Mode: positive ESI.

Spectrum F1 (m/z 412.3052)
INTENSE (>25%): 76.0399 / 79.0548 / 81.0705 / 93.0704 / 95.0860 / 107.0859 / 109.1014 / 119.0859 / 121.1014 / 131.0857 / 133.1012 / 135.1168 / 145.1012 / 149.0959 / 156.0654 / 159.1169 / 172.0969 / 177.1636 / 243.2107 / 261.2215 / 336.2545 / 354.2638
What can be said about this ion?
Likely formula C23H41NO5 ([M+H]+, ion C23H42NO5+). Estimated probability 0.79. RT = 10.7 min.
Peaks: 354.2638: C20H36NO4+ loss of C3H6O; 336.2545: C20H34NO3+ loss of C3H8O2; 261.2215: C18H29O+ loss of C5H13NO4; 177.1636: C13H21+; 172.0969: C8H14NO3+; 159.1169: C12H15+; 156.0654: C7H10NO3+; 149.0959: C10H13O+; 135.1168: C10H15+; 119.0859: C9H11+; 109.1014: C8H13+; 107.0859: C8H11+; 95.0860: C7H11+; 93.0704: C7H9+; 81.0705: C6H9+; 79.0548: C6H7+; 76.0399: C2H6NO2+

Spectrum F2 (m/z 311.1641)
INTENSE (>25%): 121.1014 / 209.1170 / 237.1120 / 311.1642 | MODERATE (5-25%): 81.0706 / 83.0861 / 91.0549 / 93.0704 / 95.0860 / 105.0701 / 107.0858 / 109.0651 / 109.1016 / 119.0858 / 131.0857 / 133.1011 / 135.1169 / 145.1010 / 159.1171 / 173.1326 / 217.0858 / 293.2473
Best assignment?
Tentative composition C20H23O3+. Estimated probability 0.84. RT = 10.7 min.
Peaks: 311.1642: precursor; 217.0858: C13H13O3+ loss of C7H10; 209.1170: C12H17O3+ loss of C8H6; 173.1326: C13H17+ loss of C7H6O3; 159.1171: C12H15+ loss of C8H8O3; 135.1169: C10H15+ loss of C10H8O3; 119.0858: C9H11+ loss of C11H12O3; 109.1016: C8H13+; 109.0651: C7H9O+; 107.0858: C8H11+; 105.0701: C8H9+; 95.0860: C7H11+; 93.0704: C7H9+; 91.0549: C7H7+; 83.0861: C6H11+; 81.0706: C6H9+

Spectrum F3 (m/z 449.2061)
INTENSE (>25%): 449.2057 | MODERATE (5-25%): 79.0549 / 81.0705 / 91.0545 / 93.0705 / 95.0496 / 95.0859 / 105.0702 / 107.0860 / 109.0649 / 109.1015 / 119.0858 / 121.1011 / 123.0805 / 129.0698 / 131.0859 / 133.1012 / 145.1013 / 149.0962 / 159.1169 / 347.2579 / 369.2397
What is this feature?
Tentative composition C22H35NaO6P+. Another ion of the same compound would help confirm this. Estimated probability 0.65. RT = 10.6 min.
Peaks: 449.2057: precursor; 369.2397: C22H34NaO3+ loss of HPO3; 347.2579: C22H35O3+ loss of NaO3P; 159.1169: C12H15+; 149.0962: C10H13O+; 129.0698: C10H9+; 123.0805: C8H11O+; 119.0858: C9H11+; 109.1015: C8H13+; 109.0649: C7H9O+; 107.0860: C8H11+; 105.0702: C8H9+; 95.0859: C7H11+; 95.0496: C6H7O+; 93.0705: C7H9+; 91.0545: C7H7+; 81.0705: C6H9+; 79.0549: C6H7+

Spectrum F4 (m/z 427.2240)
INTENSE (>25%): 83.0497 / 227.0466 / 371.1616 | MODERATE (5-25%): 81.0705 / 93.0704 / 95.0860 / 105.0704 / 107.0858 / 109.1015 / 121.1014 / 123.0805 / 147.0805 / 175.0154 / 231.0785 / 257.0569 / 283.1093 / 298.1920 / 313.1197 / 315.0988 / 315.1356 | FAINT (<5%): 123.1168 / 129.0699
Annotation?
Losses from the precursor: C4H8 to 371.1616. Tentative formulas, best first: C22H36O6P+ 0.68; C27H32NaO3+ 0.12. If right, neutral C22H35O6P, [M+H]+. If C22H36O6P+: assigned ions: 371.1616 C18H28O6P+, 315.1356 C15H24O5P+, 315.0988 C14H20O6P+, 313.1197 C15H22O5P+, 283.1093 C14H20O4P+, 257.0569 C11H14O5P+, 231.0785 C10H16O4P+, 227.0466 C10H12O4P+, 175.0154 C6H8O4P+, 147.0805 C10H11O+, 129.0699 C10H9+, 123.1168 C9H15+, 123.0805 C8H11O+, 109.1015 C8H13+, 107.0858 C8H11+, 105.0704 C8H9+, 95.0860 C7H11+, 93.0704 C7H9+, 83.0497 C5H7O+, 81.0705 C6H9+. RT = 10.6 min

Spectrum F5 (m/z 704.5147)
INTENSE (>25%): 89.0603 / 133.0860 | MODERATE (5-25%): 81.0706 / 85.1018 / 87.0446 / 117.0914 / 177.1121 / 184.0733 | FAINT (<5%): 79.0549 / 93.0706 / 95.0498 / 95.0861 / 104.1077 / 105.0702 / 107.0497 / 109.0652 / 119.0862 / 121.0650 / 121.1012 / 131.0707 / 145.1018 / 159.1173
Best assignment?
Likely formula C34H70O13 ([M+NH4]+, ion C34H74NO13+). Class: Organooxygen compounds. Estimated probability 0.83. RT = 10.2 min.
Peaks: 177.1121: C8H17O4+; 131.0707: C6H11O3+; 117.0914: C6H13O2+; 105.0702: C8H9+; 89.0603: C4H9O2+; 87.0446: C4H7O2+; 85.1018: C6H13+; 81.0706: C6H9+
Possible structures for C34H70O13 [M+NH4]+ (probability): CCCCCCCCCCOCCOCCOCCOCCOCCOCCOCCOCCOCCOCCOCCOCCO: 41%; CCCCCCCCCCC(O)COCCOCCOCCOCCOCCOCCOCCOCCOCCOCCOCCO: 4%; other: 55%

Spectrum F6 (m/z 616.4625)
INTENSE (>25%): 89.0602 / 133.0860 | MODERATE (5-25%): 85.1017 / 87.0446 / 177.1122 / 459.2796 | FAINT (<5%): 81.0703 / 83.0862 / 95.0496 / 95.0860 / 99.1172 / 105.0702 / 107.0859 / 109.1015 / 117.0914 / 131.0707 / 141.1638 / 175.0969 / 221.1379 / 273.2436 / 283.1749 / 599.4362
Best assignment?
[M+NH4]+ of C30H62O11; a weak lead is CCCCCCCCCCOCCOCCOCCOCCOCCOCCOCCOCCOCCOCCO or something close to it. Class: Organooxygen compounds. Estimated probability 0.51. RT = 10.2 min.
Peaks: 599.4362: C30H63O11+ loss of NH3; 459.2796: C20H43O11+ loss of C10H23N; 221.1379: C10H21O5+; 177.1122: C8H17O4+; 117.0914: C6H13O2+; 89.0602: C4H9O2+; 87.0446: C4H7O2+; 85.1017: C6H13+
Possible structures for C30H62O11 [M+NH4]+ (probability): CCCCCCCCCCOCCOCCOCCOCCOCCOCCOCCOCCOCCOCCO: 35%; other: 65%

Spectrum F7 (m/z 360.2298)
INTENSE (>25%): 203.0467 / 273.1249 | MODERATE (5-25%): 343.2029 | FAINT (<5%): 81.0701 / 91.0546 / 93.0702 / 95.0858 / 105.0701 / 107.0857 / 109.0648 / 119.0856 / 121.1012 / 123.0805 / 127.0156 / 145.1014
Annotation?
Tentative composition C18H35NO4P+. Estimated probability 0.68. RT = 10.7 min.
Peaks: 343.2029: C18H32O4P+ loss of NH3; 273.1249: C13H22O4P+ loss of C5H13N; 203.0467: C8H12O4P+ loss of C10H23N
Possible structures for C18H31O4P [M+NH4]+ (probability): CCC(C)(C)c1ccc(OP(=O)(OC)OC)c(C(C)(C)CC)c1 (in silico): 18%; other: 82%

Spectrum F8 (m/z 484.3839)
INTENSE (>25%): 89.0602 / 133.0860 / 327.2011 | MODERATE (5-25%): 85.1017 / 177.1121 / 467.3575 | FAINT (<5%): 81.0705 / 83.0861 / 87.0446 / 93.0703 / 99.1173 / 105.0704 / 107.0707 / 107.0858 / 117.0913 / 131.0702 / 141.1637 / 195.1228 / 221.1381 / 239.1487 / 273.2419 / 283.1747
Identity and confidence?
[M+NH4]+ of C24H50O8; a weak lead is CCCCCCCCCCOCCOCCOCCOCCOCCOCCOCCO or something close to it. Class: Organooxygen compounds. Estimated probability 0.65. RT = 10.3 min.
Peaks: 467.3575: C24H51O8+ loss of NH3; 327.2011: C14H31O8+ loss of C10H23N; 283.1747: C12H27O7+; 177.1121: C8H17O4+; 89.0602: C4H9O2+; 85.1017: C6H13+
Possible structures for C24H50O8 [M+NH4]+ (probability): CCCCCCCCCCOCCOCCOCCOCCOCCOCCOCCO: 65%; other: 35%

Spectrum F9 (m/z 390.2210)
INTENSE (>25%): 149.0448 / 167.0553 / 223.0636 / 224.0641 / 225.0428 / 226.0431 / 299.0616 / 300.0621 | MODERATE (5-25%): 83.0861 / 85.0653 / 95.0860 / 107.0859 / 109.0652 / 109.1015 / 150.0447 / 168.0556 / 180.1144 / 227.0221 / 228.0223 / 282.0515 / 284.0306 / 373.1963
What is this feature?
Losses from the precursor: NH3 to 373.1963. Small ions: 168.0556 C10H6N3+, 149.0448 C5H9O5+, 109.1015 C8H13+, 109.0652 C7H9O+, 107.0859 C8H11+, 95.0860 C7H11+, 85.0653 C5H9O+, 83.0861 C6H11+. RT = 10.5 min

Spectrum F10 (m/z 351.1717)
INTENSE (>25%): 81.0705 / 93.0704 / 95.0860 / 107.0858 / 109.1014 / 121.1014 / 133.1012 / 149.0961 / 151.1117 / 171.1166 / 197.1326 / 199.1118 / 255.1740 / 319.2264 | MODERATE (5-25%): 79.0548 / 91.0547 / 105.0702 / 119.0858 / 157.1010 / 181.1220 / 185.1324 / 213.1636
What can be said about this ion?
Small ions: 171.1166 C13H15+, 157.1010 C12H13+, 151.1117 C10H15O+, 149.0961 C10H13O+, 119.0858 C9H11+, 109.1014 C8H13+, 107.0858 C8H11+, 105.0702 C8H9+, 95.0860 C7H11+, 93.0704 C7H9+, 91.0547 C7H7+, 81.0705 C6H9+, 79.0548 C6H7+. RT = 10.5 min

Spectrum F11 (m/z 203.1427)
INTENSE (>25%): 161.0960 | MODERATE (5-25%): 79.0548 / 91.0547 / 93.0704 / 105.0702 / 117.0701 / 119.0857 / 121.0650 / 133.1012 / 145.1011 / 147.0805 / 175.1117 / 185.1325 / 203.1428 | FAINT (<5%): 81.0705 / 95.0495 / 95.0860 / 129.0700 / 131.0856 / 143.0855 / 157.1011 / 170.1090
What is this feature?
Composition C14H19O+; not identified further. A better scan would help confirm this. Estimated probability 0.98. RT = 10.3 min.
Peaks: 203.1428: precursor; 185.1325: C14H17+ loss of H2O; 175.1117: C12H15O+ loss of C2H4; 161.0960: C11H13O+ loss of C3H6; 147.0805: C10H11O+ loss of C4H8; 143.0855: C11H11+ loss of C3H8O; 121.0650: C8H9O+ loss of C6H10; 119.0857: C9H11+ loss of C5H8O; 117.0701: C9H9+ loss of C5H10O; 105.0702: C8H9+ loss of C6H10O; 95.0495: C6H7O+ loss of C8H12; 93.0704: C7H9+ loss of C7H10O; 91.0547: C7H7+ loss of C7H12O; 79.0548: C6H7+ loss of C8H12O

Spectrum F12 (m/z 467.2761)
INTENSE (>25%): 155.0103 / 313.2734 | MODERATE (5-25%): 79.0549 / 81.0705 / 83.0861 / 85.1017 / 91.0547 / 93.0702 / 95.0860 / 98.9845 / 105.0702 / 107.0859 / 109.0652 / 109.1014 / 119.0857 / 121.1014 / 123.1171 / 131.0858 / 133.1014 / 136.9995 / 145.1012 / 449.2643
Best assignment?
Tentative composition C22H44O8P+. Class: Glycerophospholipids. Estimated probability 0.81. RT = 10.4 min.
Peaks: 313.2734: C19H37O3+ loss of C3H7O5P; 155.0103: C3H8O5P+; 136.9995: C3H6O4P+; 123.1171: C9H15+; 119.0857: C9H11+; 109.1014: C8H13+; 109.0652: C7H9O+; 107.0859: C8H11+; 105.0702: C8H9+; 98.9845: H4O4P+; 95.0860: C7H11+; 93.0702: C7H9+; 91.0547: C7H7+; 85.1017: C6H13+; 83.0861: C6H11+; 81.0705: C6H9+; 79.0549: C6H7+

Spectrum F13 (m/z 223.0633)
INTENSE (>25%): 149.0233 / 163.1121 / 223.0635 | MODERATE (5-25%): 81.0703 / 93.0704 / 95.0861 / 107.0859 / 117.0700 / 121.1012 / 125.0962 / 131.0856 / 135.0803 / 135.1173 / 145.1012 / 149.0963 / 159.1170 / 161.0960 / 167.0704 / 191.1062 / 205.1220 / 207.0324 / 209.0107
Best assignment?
Small ions: 135.0803 C9H11O+, 125.0962 C8H13O+, 117.0700 C9H9+, 107.0859 C8H11+, 95.0861 C7H11+, 93.0704 C7H9+, 81.0703 C6H9+. RT = 10.5 min

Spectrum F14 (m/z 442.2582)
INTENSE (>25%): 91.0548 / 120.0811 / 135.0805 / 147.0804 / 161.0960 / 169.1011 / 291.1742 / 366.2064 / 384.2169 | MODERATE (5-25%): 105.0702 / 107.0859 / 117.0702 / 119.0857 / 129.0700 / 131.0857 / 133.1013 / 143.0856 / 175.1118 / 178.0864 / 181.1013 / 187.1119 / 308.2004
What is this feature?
Tentative composition C26H36NO5+. Estimated probability 0.82. RT = 10.7 min.
Peaks: 384.2169: C23H30NO4+ loss of C3H6O; 366.2064: C23H28NO3+ loss of C3H8O2; 308.2004: C21H26NO+ loss of C5H10O4; 291.1742: C21H23O+ loss of C5H13NO4; 187.1119: C13H15O+; 181.1013: C14H13+; 178.0864: C10H12NO2+; 175.1118: C12H15O+; 169.1011: C13H13+; 161.0960: C11H13O+; 147.0804: C10H11O+; 143.0856: C11H11+; 135.0805: C9H11O+; 129.0700: C10H9+; 120.0811: C8H10N+; 119.0857: C9H11+; 117.0702: C9H9+; 107.0859: C8H11+; 105.0702: C8H9+; 91.0548: C7H7+

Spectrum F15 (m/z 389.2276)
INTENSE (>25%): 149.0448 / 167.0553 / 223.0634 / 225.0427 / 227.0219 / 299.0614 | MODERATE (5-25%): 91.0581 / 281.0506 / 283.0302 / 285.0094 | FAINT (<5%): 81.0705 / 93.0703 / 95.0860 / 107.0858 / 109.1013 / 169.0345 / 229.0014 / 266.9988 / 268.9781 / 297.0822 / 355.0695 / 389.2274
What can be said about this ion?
Reads as siloxane background ion. Estimated probability 0.95. RT = 10.5 min

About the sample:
Source given for the study: environmental samples
Acquired on: Q Exactive
Method: IODA acquisition, positive mode
Material: seawater dissolved organic matter
Study: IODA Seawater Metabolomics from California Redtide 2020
